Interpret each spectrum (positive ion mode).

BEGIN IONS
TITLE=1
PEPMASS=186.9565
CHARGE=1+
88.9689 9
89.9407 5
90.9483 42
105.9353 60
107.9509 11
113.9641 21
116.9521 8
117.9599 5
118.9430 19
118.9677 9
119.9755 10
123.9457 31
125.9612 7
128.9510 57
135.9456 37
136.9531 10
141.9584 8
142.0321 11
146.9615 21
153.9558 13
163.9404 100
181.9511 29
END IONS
Likely inorganic or metal-containing ion. RT 1.9 min.

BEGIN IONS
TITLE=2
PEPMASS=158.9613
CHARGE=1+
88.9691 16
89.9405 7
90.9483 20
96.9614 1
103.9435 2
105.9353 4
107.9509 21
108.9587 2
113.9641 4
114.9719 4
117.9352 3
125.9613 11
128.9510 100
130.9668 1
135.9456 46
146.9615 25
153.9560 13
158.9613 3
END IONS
Likely inorganic or metal-containing ion. RT 2.0 min.

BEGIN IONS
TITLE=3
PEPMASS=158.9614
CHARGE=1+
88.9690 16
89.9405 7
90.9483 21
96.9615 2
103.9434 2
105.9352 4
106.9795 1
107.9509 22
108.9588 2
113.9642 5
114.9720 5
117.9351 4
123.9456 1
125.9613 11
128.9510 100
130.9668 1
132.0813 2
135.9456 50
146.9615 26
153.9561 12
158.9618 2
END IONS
Likely inorganic or metal-containing ion. RT 2.1 min.

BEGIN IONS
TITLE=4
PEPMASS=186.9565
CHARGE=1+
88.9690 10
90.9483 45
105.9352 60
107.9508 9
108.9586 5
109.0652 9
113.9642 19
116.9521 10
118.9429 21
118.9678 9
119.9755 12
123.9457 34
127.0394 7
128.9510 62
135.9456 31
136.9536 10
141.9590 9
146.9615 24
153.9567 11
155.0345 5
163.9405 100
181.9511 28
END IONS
Likely inorganic or metal-containing ion. RT 2.1 min.

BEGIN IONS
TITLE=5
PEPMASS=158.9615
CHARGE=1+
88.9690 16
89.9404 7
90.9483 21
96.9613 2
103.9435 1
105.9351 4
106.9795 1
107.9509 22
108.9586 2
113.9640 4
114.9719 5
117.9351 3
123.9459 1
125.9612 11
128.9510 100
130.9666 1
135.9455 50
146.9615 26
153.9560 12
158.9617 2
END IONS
Likely inorganic or metal-containing ion. RT 2.1 min.

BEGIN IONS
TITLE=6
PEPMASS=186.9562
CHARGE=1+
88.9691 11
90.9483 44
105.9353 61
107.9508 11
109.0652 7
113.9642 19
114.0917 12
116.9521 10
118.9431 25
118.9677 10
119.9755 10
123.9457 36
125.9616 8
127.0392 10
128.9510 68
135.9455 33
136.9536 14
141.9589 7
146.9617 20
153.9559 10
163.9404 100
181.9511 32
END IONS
Likely inorganic or metal-containing ion. RT 2.2 min.

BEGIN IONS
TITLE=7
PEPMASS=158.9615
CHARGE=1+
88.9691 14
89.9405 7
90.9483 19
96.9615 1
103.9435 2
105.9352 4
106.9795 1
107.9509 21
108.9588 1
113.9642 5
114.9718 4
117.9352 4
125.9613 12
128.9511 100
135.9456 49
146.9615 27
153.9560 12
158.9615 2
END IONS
Likely inorganic or metal-containing ion. RT 2.2 min.

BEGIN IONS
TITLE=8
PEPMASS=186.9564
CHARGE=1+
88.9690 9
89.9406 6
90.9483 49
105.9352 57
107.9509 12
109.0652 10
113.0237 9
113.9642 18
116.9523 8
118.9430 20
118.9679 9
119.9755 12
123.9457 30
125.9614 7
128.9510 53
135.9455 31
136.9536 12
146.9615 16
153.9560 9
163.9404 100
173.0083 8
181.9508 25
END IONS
Likely inorganic or metal-containing ion. RT 2.3 min.

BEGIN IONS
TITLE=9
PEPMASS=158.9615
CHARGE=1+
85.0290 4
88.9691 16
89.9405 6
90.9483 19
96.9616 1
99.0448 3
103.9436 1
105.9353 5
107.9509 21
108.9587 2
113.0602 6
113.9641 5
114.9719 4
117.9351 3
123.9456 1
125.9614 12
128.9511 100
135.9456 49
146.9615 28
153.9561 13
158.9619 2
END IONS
Likely inorganic or metal-containing ion. RT 2.3 min.

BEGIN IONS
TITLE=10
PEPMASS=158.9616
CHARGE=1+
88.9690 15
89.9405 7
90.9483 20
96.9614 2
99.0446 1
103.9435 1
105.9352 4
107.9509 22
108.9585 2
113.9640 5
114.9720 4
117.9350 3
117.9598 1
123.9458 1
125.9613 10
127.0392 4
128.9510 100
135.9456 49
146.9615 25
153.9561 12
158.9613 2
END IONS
Likely inorganic or metal-containing ion. RT 2.4 min.

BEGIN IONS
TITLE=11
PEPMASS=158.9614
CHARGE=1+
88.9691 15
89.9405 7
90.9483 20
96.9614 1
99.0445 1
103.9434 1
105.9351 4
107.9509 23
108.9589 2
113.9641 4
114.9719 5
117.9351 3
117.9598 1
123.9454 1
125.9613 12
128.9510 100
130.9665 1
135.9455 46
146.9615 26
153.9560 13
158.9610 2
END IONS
Likely inorganic or metal-containing ion. RT 2.5 min.

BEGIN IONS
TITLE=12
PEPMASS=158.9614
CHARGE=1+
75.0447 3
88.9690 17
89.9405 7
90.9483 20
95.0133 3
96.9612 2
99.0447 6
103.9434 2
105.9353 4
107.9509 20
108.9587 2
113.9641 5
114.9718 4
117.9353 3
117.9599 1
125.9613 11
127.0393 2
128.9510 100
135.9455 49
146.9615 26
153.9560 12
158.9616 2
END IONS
Likely inorganic or metal-containing ion. RT 2.6 min.

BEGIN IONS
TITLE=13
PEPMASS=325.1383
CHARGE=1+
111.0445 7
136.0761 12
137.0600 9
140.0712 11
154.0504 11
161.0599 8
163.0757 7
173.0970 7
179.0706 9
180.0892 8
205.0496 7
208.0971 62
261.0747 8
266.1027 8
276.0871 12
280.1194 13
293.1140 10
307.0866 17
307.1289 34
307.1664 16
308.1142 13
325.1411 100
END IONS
Ion formula C15H21N2O6+; adduct and structure open. A better scan would help confirm this. RT 2.7 min.
Fragment ions: 325.1411: precursor; 308.1142: C15H18NO6+ loss of NH3; 307.1289: C15H19N2O5+ loss of H2O; 293.1140: C14H17N2O5+ loss of CH4O; 280.1194: C14H18NO5+ loss of CH3NO; 276.0871: C14H14NO5+ loss of CH7NO; 266.1027: C13H16NO5+ loss of C2H5NO; 208.0971: C11H14NO3+; 205.0496: C11H9O4+; 180.0892: C9H12N2O2+•; 179.0706: C10H11O3+; 173.0970: C12H13O+; 163.0757: C10H11O2+; 161.0599: C10H9O2+; 154.0504: C7H8NO3+; 140.0712: C7H10NO2+; 137.0600: C8H9O2+; 136.0761: C8H10NO+; 111.0445: C6H7O2+

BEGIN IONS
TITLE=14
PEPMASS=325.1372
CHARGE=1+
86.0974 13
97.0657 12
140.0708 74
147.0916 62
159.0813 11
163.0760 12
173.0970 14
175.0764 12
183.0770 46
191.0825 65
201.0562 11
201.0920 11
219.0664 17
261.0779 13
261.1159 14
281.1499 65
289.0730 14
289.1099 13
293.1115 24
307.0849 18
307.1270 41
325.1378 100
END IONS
Losses from the precursor: H2O to 307.1270, CH4O to 293.1115. Fragments with one fitting formula: 147.0916 C9H11N2+, 97.0657 C6H9O+, 86.0974 C5H12N+. Possible markers: 86.0974 (leucine or isoleucine immonium). Ranked ion formulas (unconfirmed): C13H22N2NaO6+, score 0.41. RT 2.9 min.

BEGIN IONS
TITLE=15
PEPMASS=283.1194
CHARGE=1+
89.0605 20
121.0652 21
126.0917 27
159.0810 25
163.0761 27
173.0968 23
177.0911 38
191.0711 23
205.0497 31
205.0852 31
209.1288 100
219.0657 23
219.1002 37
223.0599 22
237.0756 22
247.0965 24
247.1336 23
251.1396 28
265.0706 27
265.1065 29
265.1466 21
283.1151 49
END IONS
Ion formula probably C14H19O6+. A better scan would help confirm this. RT 2.9 min.
Fragment ions: 247.0965: C14H15O4+ loss of 2 H2O; 237.0756: C12H13O5+ loss of C2H6O; 223.0599: C11H11O5+ loss of C3H8O; 219.0657: C12H11O4+ loss of C2H8O2; 205.0497: C11H9O4+ loss of C3H10O2; 191.0711: C11H11O3+ loss of C3H8O3; 177.0911: C11H13O2+; 173.0968: C12H13O+; 163.0761: C10H11O2+; 159.0810: C11H11O+; 121.0652: C8H9O+; 89.0605: C4H9O2+
Candidates for C14H18O6 [M+H]+, with the chance of each: CC1CCC2C(=O)C(=O)OC3OC4(C)CCC1C32OO4: 27%; CC1C(=O)OC2OC3(C)CCC4CC(=O)CC1C42OO3: 6%; something else: 67%

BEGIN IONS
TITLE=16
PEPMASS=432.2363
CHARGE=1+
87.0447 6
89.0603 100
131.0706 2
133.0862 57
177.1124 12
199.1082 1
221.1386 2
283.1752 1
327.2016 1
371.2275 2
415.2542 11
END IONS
Fragments with one fitting formula: 89.0603 C4H9O2+, 87.0447 C4H7O2+. Possible markers: 89.0603 (polyethylene glycol unit). Ranked ion formulas (unconfirmed): C17H39NO9P+, score 0.12. RT 3.0 min.

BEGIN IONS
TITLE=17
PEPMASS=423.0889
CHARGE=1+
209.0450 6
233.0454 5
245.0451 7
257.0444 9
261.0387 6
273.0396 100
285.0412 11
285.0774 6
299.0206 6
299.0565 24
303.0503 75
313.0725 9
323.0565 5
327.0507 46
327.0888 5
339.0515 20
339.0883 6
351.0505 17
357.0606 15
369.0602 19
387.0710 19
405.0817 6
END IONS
Losses from the precursor: 2 H2O to 387.0710, 3 H2O to 369.0602. RT 3.0 min.

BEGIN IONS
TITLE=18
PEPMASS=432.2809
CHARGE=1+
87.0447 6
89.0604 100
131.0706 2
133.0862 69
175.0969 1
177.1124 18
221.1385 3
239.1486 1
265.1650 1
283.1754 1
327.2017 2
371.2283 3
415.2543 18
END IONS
Likely Nonaethylene glycol, OCCOCCOCCOCCOCCOCCOCCOCCOCCO (C18H38O10, [M+NH4]+). Class: Organooxygen compounds. RT 3.0 min.
Fragment ions: 415.2543: C18H39O10+ loss of NH3; 177.1124: C8H17O4+; 133.0862: C6H13O3+; 89.0604: C4H9O2+; 87.0447: C4H7O2+
Candidates for C18H38O10 [M+NH4]+, with the chance of each: Nonaethylene glycol, OCCOCCOCCOCCOCCOCCOCCOCCOCCO: 88%; something else: 12%

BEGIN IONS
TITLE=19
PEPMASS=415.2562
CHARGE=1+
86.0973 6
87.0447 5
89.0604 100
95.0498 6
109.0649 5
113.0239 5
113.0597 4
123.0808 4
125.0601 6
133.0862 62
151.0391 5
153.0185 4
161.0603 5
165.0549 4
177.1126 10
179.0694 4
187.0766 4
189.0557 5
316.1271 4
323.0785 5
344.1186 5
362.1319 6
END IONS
Likely Nonaethylene glycol, OCCOCCOCCOCCOCCOCCOCCOCCOCCO (C18H38O10, [M+H]+). Class: Organooxygen compounds. A better scan would help confirm this. RT 3.0 min.
Fragment ions: 189.0557: C11H9O3+; 187.0766: C12H11O2+; 177.1126: C8H17O4+; 165.0549: C9H9O3+; 161.0603: C10H9O2+; 153.0185: C7H5O4+; 151.0391: C8H7O3+; 133.0862: C6H13O3+; 125.0601: C7H9O2+; 123.0808: C8H11O+; 113.0597: C6H9O2+; 113.0239: C5H5O3+; 109.0649: C7H9O+; 95.0498: C6H7O+; 89.0604: C4H9O2+; 87.0447: C4H7O2+
Candidates for C18H38O10 [M+H]+, with the chance of each: Nonaethylene glycol, OCCOCCOCCOCCOCCOCCOCCOCCOCCO: 86%; something else: 14%

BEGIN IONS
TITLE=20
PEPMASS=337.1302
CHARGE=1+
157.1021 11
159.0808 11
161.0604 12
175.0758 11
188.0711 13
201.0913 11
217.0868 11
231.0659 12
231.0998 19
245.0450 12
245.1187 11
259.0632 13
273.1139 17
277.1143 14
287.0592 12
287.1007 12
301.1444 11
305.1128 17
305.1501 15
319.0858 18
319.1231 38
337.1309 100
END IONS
Losses from the precursor: CH2O2 + H2O to 273.1139. Fragments with one fitting formula: 157.1021 C12H13+. RT 3.1 min.

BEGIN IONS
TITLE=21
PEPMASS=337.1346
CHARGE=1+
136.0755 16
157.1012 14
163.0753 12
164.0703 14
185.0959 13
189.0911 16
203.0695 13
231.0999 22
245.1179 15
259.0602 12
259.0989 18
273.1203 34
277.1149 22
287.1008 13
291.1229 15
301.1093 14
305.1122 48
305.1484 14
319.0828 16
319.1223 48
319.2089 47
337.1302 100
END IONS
Losses from the precursor: C2H4O2 to 277.1149, CH2O2 + H2O to 273.1203. Fragments with one fitting formula: 157.1012 C12H13+. RT 3.1 min.

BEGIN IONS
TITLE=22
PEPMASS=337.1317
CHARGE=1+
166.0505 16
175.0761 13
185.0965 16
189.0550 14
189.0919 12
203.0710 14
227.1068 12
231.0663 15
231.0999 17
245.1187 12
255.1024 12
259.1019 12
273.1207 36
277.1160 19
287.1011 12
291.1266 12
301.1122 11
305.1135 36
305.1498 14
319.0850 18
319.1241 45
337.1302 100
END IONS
Losses from the precursor: 2 H2O to 301.1122, CH2O2 to 291.1266. RT 3.1 min.

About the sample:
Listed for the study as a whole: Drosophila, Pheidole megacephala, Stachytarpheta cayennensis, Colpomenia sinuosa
MS platform: Q Exactive
This injection: latitude and longitude as deposited: 21.62 N, 158.02 W; extract: methanol (100%); method: C18 reverse phase, positive mode, Q Exactive; material: seawater dissolved organic matter
Study: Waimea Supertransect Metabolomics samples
